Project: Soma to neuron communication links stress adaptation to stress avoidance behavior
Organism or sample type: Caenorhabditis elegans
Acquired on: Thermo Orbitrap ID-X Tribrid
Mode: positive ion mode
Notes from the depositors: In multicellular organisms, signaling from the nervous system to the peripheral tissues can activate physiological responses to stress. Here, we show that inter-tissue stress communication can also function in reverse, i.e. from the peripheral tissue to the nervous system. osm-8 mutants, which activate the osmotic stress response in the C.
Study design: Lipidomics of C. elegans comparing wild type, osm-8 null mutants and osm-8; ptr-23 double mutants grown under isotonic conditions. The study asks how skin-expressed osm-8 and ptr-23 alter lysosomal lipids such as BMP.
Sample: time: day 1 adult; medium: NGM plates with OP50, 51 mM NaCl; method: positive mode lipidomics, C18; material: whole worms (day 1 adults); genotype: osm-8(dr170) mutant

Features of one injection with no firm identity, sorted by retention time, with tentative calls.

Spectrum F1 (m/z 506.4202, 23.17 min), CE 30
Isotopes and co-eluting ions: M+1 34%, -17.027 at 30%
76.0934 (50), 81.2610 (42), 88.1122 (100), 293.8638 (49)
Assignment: Best ion formula, uncertain: C31H56NO4+. Much of the strong signal is not assigned to this ion.

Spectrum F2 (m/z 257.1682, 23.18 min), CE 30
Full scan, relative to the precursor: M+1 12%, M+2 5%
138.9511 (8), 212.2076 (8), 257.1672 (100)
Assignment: Best ion formula, uncertain: C13H25N2OS+. A better scan would help confirm this.

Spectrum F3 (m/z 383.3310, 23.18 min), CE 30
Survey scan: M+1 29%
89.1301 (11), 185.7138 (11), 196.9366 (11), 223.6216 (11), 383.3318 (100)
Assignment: Ion formula C27H43O+; adduct and structure open. A better scan would help confirm this.
